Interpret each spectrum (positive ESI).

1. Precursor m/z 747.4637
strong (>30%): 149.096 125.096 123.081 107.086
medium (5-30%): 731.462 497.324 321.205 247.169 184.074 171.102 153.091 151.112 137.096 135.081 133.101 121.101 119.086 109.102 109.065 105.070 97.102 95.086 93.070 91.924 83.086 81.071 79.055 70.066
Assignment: Tentatively Nigericin, COC1CC(CC2CCC(C)C(C(C)C(=O)O)O2)OC2(OC(C)(C3CCC(C)(C4OC(C5OC(O)(CO)C(C)CC5C)CC4C)O3)CC2C)C1C or a related isomer (C40H68O11, [M+Na]+). This ion alone may not settle the call. Confidence 0.66. tR 758 s.
Peak assignments: 79.055 C6H7+ | 81.071 C6H9+ | 83.086 C6H11+ | 93.070 C7H9+ | 95.086 C7H11+ | 97.102 C7H13+ | 105.070 C8H9+ | 107.086 C8H11+ | 109.065 C7H9O+ | 109.102 C8H13+ | 119.086 C9H11+ | 121.101 C9H13+ | 123.081 C8H11O+ | 125.096 C8H13O+ | 133.101 C10H13+ | 135.081 C9H11O+ | 137.096 C9H13O+ | 149.096 C10H13O+ | 151.112 C10H15O+ | 153.091 C9H13O2+ | 171.102 C9H15O3+ | 184.074 C9H12O4+• | 247.169 C16H23O2+ | 497.324 C29H46NaO5+

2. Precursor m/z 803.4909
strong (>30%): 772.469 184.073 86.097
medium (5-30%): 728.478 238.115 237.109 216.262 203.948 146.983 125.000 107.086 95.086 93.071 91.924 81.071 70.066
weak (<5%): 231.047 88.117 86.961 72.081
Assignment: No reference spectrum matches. Formula: undetermined. Fragments with one fitting formula: 95.086 C7H11+, 86.097 C5H12N+, 70.066 C4H8N+. tR 759 s.

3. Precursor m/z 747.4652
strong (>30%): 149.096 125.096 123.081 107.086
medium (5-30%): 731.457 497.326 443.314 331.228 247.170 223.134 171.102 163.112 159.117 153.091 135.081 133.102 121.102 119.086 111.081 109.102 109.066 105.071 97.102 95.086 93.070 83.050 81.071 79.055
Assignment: [M+Na]+ of C40H68O11; probably Nigericin, COC1CC(CC2CCC(C)C(C(C)C(=O)O)O2)OC2(OC(C)(C3CCC(C)(C4OC(C5OC(O)(CO)C(C)CC5C)CC4C)O3)CC2C)C1C or a near isomer. This ion alone may not settle the call. Confidence 0.82. tR 759 s.
Peak assignments: 79.055 C6H7+ | 81.071 C6H9+ | 83.050 C5H7O+ | 93.070 C7H9+ | 95.086 C7H11+ | 97.102 C7H13+ | 105.071 C8H9+ | 107.086 C8H11+ | 109.066 C7H9O+ | 109.102 C8H13+ | 111.081 C7H11O+ | 119.086 C9H11+ | 121.102 C9H13+ | 123.081 C8H11O+ | 125.096 C8H13O+ | 133.102 C10H13+ | 135.081 C9H11O+ | 149.096 C10H13O+ | 153.091 C9H13O2+ | 159.117 C12H15+ | 163.112 C11H15O+ | 171.102 C9H15O3+ | 223.134 C13H19O3+ | 247.170 C16H23O2+ | 331.228 C21H31O3+ | 443.314 C26H44NaO4+ | 497.326 C29H46NaO5+

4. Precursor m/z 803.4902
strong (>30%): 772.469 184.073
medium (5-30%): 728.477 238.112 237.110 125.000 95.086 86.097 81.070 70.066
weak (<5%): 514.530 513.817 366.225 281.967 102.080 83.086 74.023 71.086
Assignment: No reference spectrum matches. Formula: undetermined. Fragments with one fitting formula: 95.086 C7H11+, 81.070 C6H9+, 70.066 C4H8N+. tR 762 s.

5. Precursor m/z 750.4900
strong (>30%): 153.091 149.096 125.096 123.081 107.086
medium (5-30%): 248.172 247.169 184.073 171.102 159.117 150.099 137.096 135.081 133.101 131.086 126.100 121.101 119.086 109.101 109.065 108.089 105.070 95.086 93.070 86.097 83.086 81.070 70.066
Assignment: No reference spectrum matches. Formula: undetermined. Fragments with one fitting formula: 171.102 C9H15O3+, 159.117 C12H15+, 149.096 C10H13O+, 135.081 C9H11O+, 133.101 C10H13+, 131.086 C10H11+, 125.096 C8H13O+, 123.081 C8H11O+, 121.101 C9H13+, 119.086 C9H11+, 109.101 C8H13+, 109.065 C7H9O+, 107.086 C8H11+, 105.070 C8H9+, 95.086 C7H11+, 93.070 C7H9+, 86.097 C5H12N+, 83.086 C6H11+, 81.070 C6H9+. tR 766 s.

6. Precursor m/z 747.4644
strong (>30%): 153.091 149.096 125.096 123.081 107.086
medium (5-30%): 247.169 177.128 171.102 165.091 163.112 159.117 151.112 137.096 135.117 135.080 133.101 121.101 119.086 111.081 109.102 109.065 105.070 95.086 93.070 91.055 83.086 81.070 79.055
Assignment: [M+Na]+ of C40H68O11; probably Nigericin, COC1CC(CC2CCC(C)C(C(C)C(=O)O)O2)OC2(OC(C)(C3CCC(C)(C4OC(C5OC(O)(CO)C(C)CC5C)CC4C)O3)CC2C)C1C or a near isomer. This ion alone may not settle the call. Confidence 0.86. tR 767 s.
Peak assignments: 79.055 C6H7+ | 81.070 C6H9+ | 83.086 C6H11+ | 91.055 C7H7+ | 93.070 C7H9+ | 95.086 C7H11+ | 105.070 C8H9+ | 107.086 C8H11+ | 109.065 C7H9O+ | 109.102 C8H13+ | 111.081 C7H11O+ | 119.086 C9H11+ | 121.101 C9H13+ | 123.081 C8H11O+ | 125.096 C8H13O+ | 133.101 C10H13+ | 135.080 C9H11O+ | 135.117 C10H15+ | 137.096 C9H13O+ | 149.096 C10H13O+ | 151.112 C10H15O+ | 153.091 C9H13O2+ | 159.117 C12H15+ | 163.112 C11H15O+ | 165.091 C10H13O2+ | 171.102 C9H15O3+ | 177.128 C12H17O+ | 247.169 C16H23O2+

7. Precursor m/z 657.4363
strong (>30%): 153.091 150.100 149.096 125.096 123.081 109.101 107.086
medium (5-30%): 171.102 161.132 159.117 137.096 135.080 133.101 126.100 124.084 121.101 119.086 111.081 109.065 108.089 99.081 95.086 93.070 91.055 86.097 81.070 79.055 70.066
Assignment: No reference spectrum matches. Formula: undetermined. Fragments with one fitting formula: 171.102 C9H15O3+, 159.117 C12H15+, 149.096 C10H13O+, 137.096 C9H13O+, 135.080 C9H11O+, 133.101 C10H13+, 125.096 C8H13O+, 123.081 C8H11O+, 121.101 C9H13+, 119.086 C9H11+, 111.081 C7H11O+, 109.101 C8H13+, 109.065 C7H9O+, 107.086 C8H11+, 99.081 C6H11O+, 95.086 C7H11+, 93.070 C7H9+, 91.055 C7H7+, 86.097 C5H12N+, 81.070 C6H9+, 79.055 C6H7+, 70.066 C4H8N+. tR 768 s.

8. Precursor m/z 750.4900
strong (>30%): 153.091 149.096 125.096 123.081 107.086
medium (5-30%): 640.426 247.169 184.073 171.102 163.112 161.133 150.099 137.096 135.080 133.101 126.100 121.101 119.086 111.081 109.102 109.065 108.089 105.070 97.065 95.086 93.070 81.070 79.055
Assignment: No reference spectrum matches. Formula candidates: C38H73NO11P+ 0.09. Fragments with one fitting formula: 171.102 C9H15O3+, 163.112 C11H15O+, 161.133 C12H17+, 149.096 C10H13O+, 137.096 C9H13O+, 135.080 C9H11O+, 133.101 C10H13+, 125.096 C8H13O+, 123.081 C8H11O+, 121.101 C9H13+, 119.086 C9H11+, 111.081 C7H11O+, 109.102 C8H13+, 109.065 C7H9O+, 107.086 C8H11+, 105.070 C8H9+, 97.065 C6H9O+, 95.086 C7H11+, 93.070 C7H9+, 81.070 C6H9+, 79.055 C6H7+. tR 768 s.

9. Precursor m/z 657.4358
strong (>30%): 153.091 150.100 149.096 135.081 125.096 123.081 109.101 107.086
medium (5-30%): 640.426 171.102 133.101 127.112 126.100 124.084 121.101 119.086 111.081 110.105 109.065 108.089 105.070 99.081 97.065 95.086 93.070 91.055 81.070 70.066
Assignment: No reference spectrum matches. Formula: undetermined. Fragments with one fitting formula: 171.102 C9H15O3+, 149.096 C10H13O+, 135.081 C9H11O+, 133.101 C10H13+, 127.112 C8H15O+, 125.096 C8H13O+, 123.081 C8H11O+, 121.101 C9H13+, 119.086 C9H11+, 111.081 C7H11O+, 109.101 C8H13+, 109.065 C7H9O+, 107.086 C8H11+, 105.070 C8H9+, 99.081 C6H11O+, 97.065 C6H9O+, 93.070 C7H9+, 91.055 C7H7+, 81.070 C6H9+, 70.066 C4H8N+. tR 769 s.

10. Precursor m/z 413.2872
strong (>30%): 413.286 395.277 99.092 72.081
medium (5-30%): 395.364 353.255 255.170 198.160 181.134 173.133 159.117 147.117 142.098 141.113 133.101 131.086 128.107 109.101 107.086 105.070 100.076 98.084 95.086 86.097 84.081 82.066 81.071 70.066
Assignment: Tentatively Leupeptin analogue LVR (or VLR), CC(=O)NC(CC(C)C)C(=O)NC(C(=O)NC(C=O)CCCN=C(N)N)C(C)C or a related isomer (C19H36N6O4, [M+H]+). Likely class: Carboxylic acids and derivatives. Confidence 0.70. tR 770 s.
Peak assignments: 70.066 C4H8N+ | 72.081 C4H10N+ | 81.071 C6H9+ | 82.066 C5H8N+ | 84.081 C5H10N+ | 86.097 C5H12N+ | 95.086 C7H11+ | 99.092 C5H11N2+ | 100.076 C5H10NO+ | 105.070 C8H9+ | 107.086 C8H11+ | 109.101 C8H13+ | 128.107 C7H14NO+ | 131.086 C10H11+ | 133.101 C10H13+ | 141.113 C6H13N4+ | 142.098 C6H12N3O+ | 147.117 C11H15+ | 159.117 C12H15+ | 173.133 C13H17+ | 181.134 C10H17N2O+ | 198.160 C10H20N3O+ | 255.170 C13H23N2O3+ | 353.255 C18H33N4O3+ (CH4N2O lost) | 395.277 C19H35N6O3+ (H2O lost) | 413.286 C19H37N6O4+ (precursor)

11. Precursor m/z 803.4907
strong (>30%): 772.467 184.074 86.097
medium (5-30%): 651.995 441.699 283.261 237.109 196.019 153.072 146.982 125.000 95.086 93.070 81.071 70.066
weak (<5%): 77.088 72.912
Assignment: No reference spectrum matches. Formula: undetermined. Fragments with one fitting formula: 95.086 C7H11+, 93.070 C7H9+, 81.071 C6H9+, 70.066 C4H8N+. tR 772 s.

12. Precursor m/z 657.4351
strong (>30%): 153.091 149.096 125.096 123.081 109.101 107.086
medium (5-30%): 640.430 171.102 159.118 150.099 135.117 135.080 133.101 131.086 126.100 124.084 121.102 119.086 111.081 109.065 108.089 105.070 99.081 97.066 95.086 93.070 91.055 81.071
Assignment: Tentatively C=CC=CCCC1OC2CCC3(C)OC4C(O)CC5(C)OC(CCC=C(C)C(C)=CC=O)C(C)CC5OC4CC3OC2CCC1(C)O or a related isomer (C39H60O8, [M+H]+). Confidence 0.51. tR 772 s.
Peak assignments: 81.071 C6H9+ | 91.055 C7H7+ | 93.070 C7H9+ | 95.086 C7H11+ | 97.066 C6H9O+ | 99.081 C6H11O+ | 105.070 C8H9+ | 107.086 C8H11+ | 109.065 C7H9O+ | 109.101 C8H13+ | 111.081 C7H11O+ | 119.086 C9H11+ | 121.102 C9H13+ | 123.081 C8H11O+ | 125.096 C8H13O+ | 131.086 C10H11+ | 133.101 C10H13+ | 135.080 C9H11O+ | 135.117 C10H15+ | 149.096 C10H13O+ | 153.091 C9H13O2+ | 159.118 C12H15+ | 171.102 C9H15O3+
Possible structures for C39H60O8 [M+H]+ (probability): C=CC=CCCC1OC2CCC3(C)OC4C(O)CC5(C)OC(CCC=C(C)C(C)=CC=O)C(C)CC5OC4CC3OC2CCC1(C)O, p=0.17 | C=CC=CCCC1CC(C)(O)CC2OC3CC4OC5CC(C)C(CCC=C(C)C(C)=CC=O)OC5(C)CC(O)C4OC3(C)CCC2O1, p=0.10 | not listed, p=0.73

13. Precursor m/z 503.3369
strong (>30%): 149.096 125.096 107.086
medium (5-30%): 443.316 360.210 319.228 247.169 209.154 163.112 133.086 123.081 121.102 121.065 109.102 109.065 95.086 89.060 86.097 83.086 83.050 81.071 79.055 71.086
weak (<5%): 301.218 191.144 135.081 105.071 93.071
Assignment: Tentative composition C30H47O6+. This scan alone may not settle the call. Confidence 0.81. tR 773 s.
Peak assignments: 71.086 C5H11+ | 79.055 C6H7+ | 81.071 C6H9+ | 83.050 C5H7O+ | 83.086 C6H11+ | 93.071 C7H9+ | 95.086 C7H11+ | 105.071 C8H9+ | 107.086 C8H11+ | 109.065 C7H9O+ | 109.102 C8H13+ | 121.065 C8H9O+ | 121.102 C9H13+ | 123.081 C8H11O+ | 125.096 C8H13O+ | 135.081 C9H11O+ | 149.096 C10H13O+ | 163.112 C11H15O+ | 191.144 C13H19O+ | 209.154 C13H21O2+ | 247.169 C16H23O2+ | 301.218 C20H29O2+ | 319.228 C20H31O3+ | 443.316 C28H43O4+ (C2H4O2 lost)

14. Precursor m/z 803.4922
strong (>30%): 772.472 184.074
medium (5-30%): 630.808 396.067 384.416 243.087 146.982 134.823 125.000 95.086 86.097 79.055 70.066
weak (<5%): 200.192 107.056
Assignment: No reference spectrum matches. Formula: undetermined. Fragments with one fitting formula: 95.086 C7H11+, 86.097 C5H12N+. tR 774 s.

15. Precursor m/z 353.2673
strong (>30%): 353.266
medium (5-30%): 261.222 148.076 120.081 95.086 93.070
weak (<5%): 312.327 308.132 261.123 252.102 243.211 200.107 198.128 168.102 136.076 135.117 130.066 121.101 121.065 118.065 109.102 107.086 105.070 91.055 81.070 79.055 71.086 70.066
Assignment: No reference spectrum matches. Formula: undetermined. Fragments with one fitting formula: 136.076 C8H10NO+, 135.117 C10H15+, 130.066 C9H8N+, 121.101 C9H13+, 121.065 C8H9O+, 120.081 C8H10N+, 118.065 C8H8N+, 109.102 C8H13+, 107.086 C8H11+, 105.070 C8H9+, 95.086 C7H11+, 93.070 C7H9+, 81.070 C6H9+. tR 775 s.

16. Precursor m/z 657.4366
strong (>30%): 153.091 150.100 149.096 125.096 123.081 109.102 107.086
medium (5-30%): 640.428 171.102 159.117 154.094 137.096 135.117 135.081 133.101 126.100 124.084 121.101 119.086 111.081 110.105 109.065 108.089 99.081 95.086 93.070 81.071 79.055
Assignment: Tentatively C=CC=CCCC1OC2CCC3(C)OC4C(O)CC5(C)OC(CCC=C(C)C(C)=CC=O)C(C)CC5OC4CC3OC2CCC1(C)O or a related isomer (C39H60O8, [M+H]+). Confidence 0.51. tR 776 s.
Peak assignments: 79.055 C6H7+ | 81.071 C6H9+ | 93.070 C7H9+ | 95.086 C7H11+ | 99.081 C6H11O+ | 107.086 C8H11+ | 109.065 C7H9O+ | 109.102 C8H13+ | 111.081 C7H11O+ | 119.086 C9H11+ | 121.101 C9H13+ | 123.081 C8H11O+ | 125.096 C8H13O+ | 133.101 C10H13+ | 135.081 C9H11O+ | 135.117 C10H15+ | 137.096 C9H13O+ | 149.096 C10H13O+ | 153.091 C9H13O2+ | 159.117 C12H15+ | 171.102 C9H15O3+
Possible structures for C39H60O8 [M+H]+ (probability): C=CC=CCCC1OC2CCC3(C)OC4C(O)CC5(C)OC(CCC=C(C)C(C)=CC=O)C(C)CC5OC4CC3OC2CCC1(C)O, p=0.17 | C=CC=CCCC1CC(C)(O)CC2OC3CC4OC5CC(C)C(CCC=C(C)C(C)=CC=O)OC5(C)CC(O)C4OC3(C)CCC2O1, p=0.10 | not listed, p=0.73

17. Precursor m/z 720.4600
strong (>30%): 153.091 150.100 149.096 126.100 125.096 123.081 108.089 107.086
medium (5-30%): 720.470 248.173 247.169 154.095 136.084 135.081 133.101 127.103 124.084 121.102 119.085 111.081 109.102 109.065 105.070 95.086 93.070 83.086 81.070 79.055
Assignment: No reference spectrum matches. Formula: undetermined. Fragments with one fitting formula: 149.096 C10H13O+, 135.081 C9H11O+, 133.101 C10H13+, 125.096 C8H13O+, 123.081 C8H11O+, 121.102 C9H13+, 119.085 C9H11+, 111.081 C7H11O+, 109.102 C8H13+, 109.065 C7H9O+, 107.086 C8H11+, 105.070 C8H9+, 95.086 C7H11+, 93.070 C7H9+, 81.070 C6H9+, 79.055 C6H7+. tR 777 s.

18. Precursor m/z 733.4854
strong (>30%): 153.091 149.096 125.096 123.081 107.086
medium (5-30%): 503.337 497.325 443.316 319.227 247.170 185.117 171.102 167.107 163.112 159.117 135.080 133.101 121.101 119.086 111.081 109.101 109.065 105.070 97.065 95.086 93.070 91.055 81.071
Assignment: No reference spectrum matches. Formula candidates: C35H74O13P+ 0.12; C40H70NaO10+ 0.09. Fragments with one fitting formula: 171.102 C9H15O3+, 167.107 C10H15O2+, 163.112 C11H15O+, 159.117 C12H15+, 149.096 C10H13O+, 135.080 C9H11O+, 133.101 C10H13+, 125.096 C8H13O+, 123.081 C8H11O+, 121.101 C9H13+, 119.086 C9H11+, 111.081 C7H11O+, 109.101 C8H13+, 109.065 C7H9O+, 107.086 C8H11+, 105.070 C8H9+, 97.065 C6H9O+, 93.070 C7H9+, 91.055 C7H7+. tR 778 s.

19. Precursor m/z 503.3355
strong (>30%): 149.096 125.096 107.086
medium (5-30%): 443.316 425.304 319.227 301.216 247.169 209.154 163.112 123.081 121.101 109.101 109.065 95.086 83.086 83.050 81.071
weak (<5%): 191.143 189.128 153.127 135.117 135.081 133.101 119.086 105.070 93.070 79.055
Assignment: Tentative composition C30H47O6+. This scan alone may not settle the call. Confidence 0.86. tR 779 s.
Peak assignments: 81.071 C6H9+ | 83.050 C5H7O+ | 83.086 C6H11+ | 95.086 C7H11+ | 105.070 C8H9+ | 107.086 C8H11+ | 109.065 C7H9O+ | 109.101 C8H13+ | 119.086 C9H11+ | 121.101 C9H13+ | 123.081 C8H11O+ | 125.096 C8H13O+ | 149.096 C10H13O+ | 163.112 C11H15O+ | 191.143 C13H19O+ | 209.154 C13H21O2+ | 247.169 C16H23O2+ | 301.216 C20H29O2+ | 319.227 C20H31O3+ | 443.316 C28H43O4+ (C2H4O2 lost)

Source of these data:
Organism: Streptomyces cattleya
Instrument: Q Exactive
Study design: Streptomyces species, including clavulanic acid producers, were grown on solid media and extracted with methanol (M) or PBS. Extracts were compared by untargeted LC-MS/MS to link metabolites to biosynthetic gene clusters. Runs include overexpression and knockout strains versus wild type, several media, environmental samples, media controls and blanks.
This injection: extract: methanol; medium: R5A; genotype: wild type
Project: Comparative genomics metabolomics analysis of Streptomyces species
Tags: Clavulanic acid, Streptomyces, Microbial metabolomics
